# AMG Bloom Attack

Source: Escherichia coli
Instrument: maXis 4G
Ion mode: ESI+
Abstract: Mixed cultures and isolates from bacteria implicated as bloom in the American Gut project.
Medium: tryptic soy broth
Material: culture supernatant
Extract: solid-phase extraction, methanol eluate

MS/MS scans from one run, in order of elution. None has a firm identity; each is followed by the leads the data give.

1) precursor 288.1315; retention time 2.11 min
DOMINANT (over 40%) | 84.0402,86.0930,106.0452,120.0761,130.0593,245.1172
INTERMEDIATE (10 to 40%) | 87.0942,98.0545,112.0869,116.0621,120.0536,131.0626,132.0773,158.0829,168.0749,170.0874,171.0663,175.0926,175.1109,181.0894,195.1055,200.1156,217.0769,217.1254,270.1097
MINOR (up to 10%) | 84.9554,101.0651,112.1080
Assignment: No confident match or formula.

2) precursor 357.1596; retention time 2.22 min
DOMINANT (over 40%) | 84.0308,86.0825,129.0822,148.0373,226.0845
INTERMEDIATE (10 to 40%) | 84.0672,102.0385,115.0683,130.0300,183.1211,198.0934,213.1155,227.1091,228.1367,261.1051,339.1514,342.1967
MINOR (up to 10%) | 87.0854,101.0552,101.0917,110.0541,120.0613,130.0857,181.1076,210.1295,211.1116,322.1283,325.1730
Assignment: Formula candidates: C20H22FN2O3+ (score 0.53, explains 84%). If right, neutral C20H21FN2O3, [M+H]+.

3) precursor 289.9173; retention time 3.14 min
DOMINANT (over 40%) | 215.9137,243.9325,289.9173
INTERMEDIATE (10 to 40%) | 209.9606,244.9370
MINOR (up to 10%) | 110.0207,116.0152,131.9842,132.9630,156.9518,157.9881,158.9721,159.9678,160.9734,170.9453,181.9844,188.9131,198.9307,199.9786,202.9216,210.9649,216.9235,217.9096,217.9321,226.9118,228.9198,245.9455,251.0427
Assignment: Likely inorganic or metal-containing ion. Estimated probability 0.80.

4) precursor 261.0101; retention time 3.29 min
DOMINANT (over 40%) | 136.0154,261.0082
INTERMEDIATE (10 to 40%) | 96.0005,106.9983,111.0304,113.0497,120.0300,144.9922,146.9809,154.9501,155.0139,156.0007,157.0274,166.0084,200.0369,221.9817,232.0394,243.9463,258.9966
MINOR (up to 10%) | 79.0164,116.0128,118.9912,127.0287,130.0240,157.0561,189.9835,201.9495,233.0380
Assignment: No annotation.

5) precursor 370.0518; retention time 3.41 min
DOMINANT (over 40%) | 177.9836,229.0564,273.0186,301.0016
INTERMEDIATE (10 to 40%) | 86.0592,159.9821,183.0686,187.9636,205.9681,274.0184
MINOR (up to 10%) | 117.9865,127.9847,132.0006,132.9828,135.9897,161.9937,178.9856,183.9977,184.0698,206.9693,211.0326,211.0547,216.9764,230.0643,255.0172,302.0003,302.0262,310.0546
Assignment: Likely iron adduct ion: FeC15H22O5S+. Estimated probability 0.72.

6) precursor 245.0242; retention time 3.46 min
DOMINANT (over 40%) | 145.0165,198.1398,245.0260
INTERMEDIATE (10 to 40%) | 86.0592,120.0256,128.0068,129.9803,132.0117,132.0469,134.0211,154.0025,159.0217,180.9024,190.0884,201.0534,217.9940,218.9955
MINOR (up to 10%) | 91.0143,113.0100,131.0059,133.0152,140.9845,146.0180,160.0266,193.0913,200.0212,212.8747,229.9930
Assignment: Mass differences fit C3H2O3 to 159.0217. By mass alone: 86.0592 C4H8NO+.

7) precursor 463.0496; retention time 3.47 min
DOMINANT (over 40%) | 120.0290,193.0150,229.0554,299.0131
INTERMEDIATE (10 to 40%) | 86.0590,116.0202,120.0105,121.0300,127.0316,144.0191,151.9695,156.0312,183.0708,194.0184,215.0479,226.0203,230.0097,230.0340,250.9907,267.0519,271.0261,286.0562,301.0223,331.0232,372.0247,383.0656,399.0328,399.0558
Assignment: Mass differences fit CH2O2 + H2O to 399.0328. By mass alone: 86.0590 C4H8NO+.

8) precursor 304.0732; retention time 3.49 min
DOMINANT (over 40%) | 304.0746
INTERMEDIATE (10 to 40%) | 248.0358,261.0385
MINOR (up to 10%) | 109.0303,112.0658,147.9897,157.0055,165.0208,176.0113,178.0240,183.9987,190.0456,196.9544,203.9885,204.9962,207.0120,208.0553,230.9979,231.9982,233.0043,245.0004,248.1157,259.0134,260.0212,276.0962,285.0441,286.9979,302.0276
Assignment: Mass differences fit C2H7N to 259.0134, C3H9N to 245.0004.

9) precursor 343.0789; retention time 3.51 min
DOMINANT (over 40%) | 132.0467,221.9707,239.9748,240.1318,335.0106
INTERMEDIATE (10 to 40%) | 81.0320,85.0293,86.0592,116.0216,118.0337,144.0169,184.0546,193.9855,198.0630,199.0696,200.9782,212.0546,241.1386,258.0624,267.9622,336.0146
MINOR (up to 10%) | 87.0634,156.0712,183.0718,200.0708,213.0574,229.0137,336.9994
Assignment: By mass alone: 86.0592 C4H8NO+, 85.0293 C4H5O2+.

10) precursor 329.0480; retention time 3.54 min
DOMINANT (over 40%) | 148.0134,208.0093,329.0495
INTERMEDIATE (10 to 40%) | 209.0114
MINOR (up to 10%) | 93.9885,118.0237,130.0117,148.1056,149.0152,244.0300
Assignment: No annotation.

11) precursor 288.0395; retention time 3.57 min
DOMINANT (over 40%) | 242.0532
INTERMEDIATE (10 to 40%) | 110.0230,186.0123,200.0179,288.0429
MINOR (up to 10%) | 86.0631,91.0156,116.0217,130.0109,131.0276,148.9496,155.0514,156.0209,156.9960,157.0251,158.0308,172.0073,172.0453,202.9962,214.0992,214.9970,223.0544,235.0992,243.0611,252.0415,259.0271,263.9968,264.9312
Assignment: No annotation.

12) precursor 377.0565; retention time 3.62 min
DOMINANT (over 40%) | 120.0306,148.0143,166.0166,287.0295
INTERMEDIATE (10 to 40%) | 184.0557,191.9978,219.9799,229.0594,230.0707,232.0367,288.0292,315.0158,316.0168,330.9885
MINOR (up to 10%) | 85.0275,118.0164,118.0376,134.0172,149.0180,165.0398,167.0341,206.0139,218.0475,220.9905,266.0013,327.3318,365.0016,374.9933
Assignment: Formula candidates: C15H13N4O6S+ (score 0.09, explains 97%).

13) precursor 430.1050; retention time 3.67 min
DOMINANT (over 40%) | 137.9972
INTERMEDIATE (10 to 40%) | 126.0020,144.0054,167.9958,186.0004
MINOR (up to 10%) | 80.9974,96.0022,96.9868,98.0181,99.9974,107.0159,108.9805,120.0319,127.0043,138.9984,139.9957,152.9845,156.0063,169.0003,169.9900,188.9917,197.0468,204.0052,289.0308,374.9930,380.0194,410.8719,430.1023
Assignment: Formula candidates: C20H20N3O6S+ (score 0.09, explains 93%).

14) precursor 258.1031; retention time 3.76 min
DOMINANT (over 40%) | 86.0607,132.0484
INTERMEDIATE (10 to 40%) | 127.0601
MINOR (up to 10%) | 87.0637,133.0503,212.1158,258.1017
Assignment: By mass alone: 86.0607 C4H8NO+.

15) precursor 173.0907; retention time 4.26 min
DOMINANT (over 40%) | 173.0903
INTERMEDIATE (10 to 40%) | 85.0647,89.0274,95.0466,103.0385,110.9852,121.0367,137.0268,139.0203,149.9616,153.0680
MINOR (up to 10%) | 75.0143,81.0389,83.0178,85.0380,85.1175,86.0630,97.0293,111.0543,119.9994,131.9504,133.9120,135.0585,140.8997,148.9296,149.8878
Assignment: By mass alone: 103.0385 C4H7O3+, 85.0380 C3H5N2O+.

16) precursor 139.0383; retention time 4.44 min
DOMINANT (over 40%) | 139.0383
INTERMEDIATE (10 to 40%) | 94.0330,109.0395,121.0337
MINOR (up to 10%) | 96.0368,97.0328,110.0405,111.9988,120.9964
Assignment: Ion formula C7H7O3+; adduct and structure open. This scan alone may not settle the call.

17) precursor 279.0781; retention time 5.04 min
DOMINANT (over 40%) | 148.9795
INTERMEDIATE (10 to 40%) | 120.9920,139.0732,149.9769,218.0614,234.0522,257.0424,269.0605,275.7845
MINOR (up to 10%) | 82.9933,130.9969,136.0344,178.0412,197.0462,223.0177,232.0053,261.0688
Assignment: Formula candidates: C13H15N2O3S+ (score 0.10, explains 63%).

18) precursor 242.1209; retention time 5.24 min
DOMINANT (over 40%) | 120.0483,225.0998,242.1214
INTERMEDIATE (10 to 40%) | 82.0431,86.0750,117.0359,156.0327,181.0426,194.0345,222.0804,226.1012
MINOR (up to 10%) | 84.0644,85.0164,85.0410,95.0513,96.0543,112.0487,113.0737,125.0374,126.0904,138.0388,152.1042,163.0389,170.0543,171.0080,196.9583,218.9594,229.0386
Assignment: By mass alone: 112.0487 C4H6N3O+.

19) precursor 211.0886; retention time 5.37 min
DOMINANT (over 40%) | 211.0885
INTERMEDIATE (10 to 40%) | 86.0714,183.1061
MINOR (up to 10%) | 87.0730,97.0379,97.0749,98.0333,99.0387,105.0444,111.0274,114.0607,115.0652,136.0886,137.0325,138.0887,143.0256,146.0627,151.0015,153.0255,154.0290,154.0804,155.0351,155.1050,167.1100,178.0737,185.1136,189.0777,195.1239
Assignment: Mass differences fit C5H8 to 143.0256. By mass alone: 98.0333 C3H4N3O+.
